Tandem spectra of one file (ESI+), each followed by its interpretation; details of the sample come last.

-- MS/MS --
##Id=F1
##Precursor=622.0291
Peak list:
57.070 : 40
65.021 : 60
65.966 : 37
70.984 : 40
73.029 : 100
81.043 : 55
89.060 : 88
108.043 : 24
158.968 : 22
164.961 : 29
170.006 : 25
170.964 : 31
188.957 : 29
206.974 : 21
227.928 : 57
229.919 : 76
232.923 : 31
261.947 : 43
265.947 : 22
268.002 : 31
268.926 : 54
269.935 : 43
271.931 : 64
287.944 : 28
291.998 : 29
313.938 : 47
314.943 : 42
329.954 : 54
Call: Fragments with one fitting formula: 89.060 C4H9O2+, 73.029 C3H5O2+, 57.070 C4H9+. Eluted at 901 s.

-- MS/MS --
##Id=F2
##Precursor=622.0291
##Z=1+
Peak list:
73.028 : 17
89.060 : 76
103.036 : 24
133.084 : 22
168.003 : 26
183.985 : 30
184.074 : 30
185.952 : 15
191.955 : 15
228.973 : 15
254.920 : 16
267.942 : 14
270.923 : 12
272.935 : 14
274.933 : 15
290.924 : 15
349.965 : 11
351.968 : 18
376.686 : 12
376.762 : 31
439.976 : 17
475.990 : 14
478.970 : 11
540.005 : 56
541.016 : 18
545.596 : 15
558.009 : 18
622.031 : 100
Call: Fragments with one fitting formula: 89.060 C4H9O2+, 73.028 C3H5O2+. Eluted at 901 s.

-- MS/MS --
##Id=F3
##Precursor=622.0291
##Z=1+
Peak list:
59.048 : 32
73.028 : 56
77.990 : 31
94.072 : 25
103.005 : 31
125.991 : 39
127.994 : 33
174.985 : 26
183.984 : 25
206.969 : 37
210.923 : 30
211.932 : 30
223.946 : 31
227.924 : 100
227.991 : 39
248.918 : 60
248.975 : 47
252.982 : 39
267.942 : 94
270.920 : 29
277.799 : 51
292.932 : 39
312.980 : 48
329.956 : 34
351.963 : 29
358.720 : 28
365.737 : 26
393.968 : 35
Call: Fragments with one fitting formula: 73.028 C3H5O2+, 59.048 C3H7O+. Eluted at 901 s.

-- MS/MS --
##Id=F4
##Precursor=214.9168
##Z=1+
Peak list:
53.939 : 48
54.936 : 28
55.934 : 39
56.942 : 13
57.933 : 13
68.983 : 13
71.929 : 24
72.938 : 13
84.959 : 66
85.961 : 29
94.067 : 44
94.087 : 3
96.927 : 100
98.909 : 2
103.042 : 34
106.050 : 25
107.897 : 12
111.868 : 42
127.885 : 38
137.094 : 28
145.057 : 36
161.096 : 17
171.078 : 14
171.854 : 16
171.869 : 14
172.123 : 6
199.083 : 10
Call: Likely inorganic or metal-containing ion. Eluted at 902 s.

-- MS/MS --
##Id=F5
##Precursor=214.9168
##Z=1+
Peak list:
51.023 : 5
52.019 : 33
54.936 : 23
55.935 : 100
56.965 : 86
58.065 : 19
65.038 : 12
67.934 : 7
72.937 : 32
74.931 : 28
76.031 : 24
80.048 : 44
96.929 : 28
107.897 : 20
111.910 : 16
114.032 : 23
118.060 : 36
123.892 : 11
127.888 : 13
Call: Likely inorganic or metal-containing ion. Eluted at 902 s.

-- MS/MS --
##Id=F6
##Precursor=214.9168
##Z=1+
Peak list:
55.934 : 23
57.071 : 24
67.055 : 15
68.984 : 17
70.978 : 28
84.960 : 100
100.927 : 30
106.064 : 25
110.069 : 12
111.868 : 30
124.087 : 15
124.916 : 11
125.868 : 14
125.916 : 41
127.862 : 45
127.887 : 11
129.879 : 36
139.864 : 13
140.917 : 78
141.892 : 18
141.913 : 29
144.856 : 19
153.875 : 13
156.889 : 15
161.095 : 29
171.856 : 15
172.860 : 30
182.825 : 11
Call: Likely inorganic or metal-containing ion. Eluted at 902 s.

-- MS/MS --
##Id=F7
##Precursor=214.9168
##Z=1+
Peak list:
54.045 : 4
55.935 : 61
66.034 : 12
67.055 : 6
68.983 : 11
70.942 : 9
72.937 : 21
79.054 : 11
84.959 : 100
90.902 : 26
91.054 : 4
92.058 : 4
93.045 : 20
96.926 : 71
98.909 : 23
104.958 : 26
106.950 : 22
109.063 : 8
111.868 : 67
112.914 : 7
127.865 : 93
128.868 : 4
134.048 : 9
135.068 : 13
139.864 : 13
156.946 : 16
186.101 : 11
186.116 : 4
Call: Likely inorganic or metal-containing ion. Eluted at 902 s.

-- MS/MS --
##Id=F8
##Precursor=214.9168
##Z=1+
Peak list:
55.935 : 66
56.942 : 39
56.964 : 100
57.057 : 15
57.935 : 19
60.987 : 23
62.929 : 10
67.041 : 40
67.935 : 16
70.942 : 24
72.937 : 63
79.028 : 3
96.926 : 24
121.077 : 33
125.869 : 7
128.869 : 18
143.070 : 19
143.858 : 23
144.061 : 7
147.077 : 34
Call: Likely inorganic or metal-containing ion. Eluted at 903 s.

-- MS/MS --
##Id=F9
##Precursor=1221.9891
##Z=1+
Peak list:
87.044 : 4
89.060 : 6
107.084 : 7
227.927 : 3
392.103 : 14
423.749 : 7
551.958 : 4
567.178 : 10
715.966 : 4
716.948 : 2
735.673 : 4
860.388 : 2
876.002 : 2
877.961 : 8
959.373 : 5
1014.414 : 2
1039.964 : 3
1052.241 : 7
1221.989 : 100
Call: Fragments with one fitting formula: 89.060 C4H9O2+, 87.044 C4H7O2+. Eluted at 904 s.

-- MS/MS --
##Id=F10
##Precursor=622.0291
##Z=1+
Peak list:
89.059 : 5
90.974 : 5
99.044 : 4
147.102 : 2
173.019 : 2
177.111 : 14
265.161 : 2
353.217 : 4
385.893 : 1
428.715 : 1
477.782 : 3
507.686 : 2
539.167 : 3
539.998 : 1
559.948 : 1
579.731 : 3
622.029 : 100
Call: Fragments with one fitting formula: 147.102 C7H15O3+, 99.044 C5H7O2+, 89.059 C4H9O2+. Eluted at 907 s.

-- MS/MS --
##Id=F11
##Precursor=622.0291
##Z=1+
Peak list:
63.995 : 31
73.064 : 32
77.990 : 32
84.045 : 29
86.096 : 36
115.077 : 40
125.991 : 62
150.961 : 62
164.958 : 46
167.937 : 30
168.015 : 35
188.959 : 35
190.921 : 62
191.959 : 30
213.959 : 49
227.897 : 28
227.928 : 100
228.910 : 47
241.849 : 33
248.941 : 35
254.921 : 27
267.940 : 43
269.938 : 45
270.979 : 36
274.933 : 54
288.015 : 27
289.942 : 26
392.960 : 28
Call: Fragments with one fitting formula: 86.096 C5H12N+, 84.045 C4H6NO+. Eluted at 907 s.

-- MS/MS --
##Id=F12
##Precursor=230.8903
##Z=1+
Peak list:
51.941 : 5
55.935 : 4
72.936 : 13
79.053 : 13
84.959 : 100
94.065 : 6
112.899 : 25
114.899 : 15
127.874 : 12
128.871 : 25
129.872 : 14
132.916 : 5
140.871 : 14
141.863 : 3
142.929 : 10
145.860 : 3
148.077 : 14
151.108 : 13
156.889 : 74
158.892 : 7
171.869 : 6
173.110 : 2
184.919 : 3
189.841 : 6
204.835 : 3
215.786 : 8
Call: Likely inorganic or metal-containing ion. Eluted at 908 s.

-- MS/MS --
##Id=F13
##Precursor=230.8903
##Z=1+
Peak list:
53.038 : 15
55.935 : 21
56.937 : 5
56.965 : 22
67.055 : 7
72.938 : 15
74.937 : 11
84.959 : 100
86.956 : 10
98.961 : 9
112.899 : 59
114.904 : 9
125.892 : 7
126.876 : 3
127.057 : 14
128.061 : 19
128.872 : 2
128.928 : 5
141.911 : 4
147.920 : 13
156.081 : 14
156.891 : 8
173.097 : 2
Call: Likely inorganic or metal-containing ion. Eluted at 908 s.

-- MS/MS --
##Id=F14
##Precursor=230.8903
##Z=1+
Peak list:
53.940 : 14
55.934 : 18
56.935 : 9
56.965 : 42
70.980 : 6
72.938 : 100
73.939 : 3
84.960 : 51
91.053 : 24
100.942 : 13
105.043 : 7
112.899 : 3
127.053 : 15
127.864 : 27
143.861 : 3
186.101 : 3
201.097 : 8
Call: Likely inorganic or metal-containing ion. Eluted at 908 s.

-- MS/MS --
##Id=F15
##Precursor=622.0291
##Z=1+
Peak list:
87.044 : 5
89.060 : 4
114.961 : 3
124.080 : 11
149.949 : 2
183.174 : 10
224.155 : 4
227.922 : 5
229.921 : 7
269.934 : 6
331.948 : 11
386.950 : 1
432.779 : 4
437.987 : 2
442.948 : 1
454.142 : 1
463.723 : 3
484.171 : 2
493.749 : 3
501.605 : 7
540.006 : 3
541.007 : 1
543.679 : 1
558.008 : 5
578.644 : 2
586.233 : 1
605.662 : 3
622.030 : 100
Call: Fragments with one fitting formula: 89.060 C4H9O2+, 87.044 C4H7O2+. Eluted at 908 s.

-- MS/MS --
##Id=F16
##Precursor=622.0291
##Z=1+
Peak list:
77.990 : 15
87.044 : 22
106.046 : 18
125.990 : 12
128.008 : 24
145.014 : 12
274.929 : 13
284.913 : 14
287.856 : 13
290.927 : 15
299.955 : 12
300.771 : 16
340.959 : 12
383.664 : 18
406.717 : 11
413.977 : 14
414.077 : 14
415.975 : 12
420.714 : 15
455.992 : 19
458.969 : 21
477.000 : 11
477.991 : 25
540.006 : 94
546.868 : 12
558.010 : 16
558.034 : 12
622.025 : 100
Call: Fragments with one fitting formula: 145.014 C5H5O5+, 87.044 C4H7O2+. Eluted at 909 s.

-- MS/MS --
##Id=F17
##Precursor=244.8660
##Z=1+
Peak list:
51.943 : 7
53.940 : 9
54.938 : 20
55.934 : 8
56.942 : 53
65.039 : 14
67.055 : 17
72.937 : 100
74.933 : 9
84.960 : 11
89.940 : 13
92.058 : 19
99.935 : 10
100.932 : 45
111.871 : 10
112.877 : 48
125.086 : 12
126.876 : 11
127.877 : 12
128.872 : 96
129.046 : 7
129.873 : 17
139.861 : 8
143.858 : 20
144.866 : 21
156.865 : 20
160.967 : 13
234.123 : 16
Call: Likely inorganic or metal-containing ion. Eluted at 910 s.

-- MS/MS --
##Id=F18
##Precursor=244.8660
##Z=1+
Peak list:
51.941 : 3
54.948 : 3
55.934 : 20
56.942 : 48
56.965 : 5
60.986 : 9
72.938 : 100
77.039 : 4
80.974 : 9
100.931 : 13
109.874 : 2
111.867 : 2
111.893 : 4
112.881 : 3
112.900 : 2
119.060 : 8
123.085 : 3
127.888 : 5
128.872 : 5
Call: Likely inorganic or metal-containing ion. Eluted at 910 s.

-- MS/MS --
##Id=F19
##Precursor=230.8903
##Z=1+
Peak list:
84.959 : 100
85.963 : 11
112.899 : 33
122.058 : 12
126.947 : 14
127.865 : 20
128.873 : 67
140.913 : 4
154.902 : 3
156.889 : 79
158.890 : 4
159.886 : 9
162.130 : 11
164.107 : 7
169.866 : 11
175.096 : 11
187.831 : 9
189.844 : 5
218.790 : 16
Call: Likely inorganic or metal-containing ion. Eluted at 910 s.

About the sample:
Instrument: 6545 Q-TOF LC/MS
Method: Agilent 6545 Q-TOF LC/MS
Run type: blank
Title: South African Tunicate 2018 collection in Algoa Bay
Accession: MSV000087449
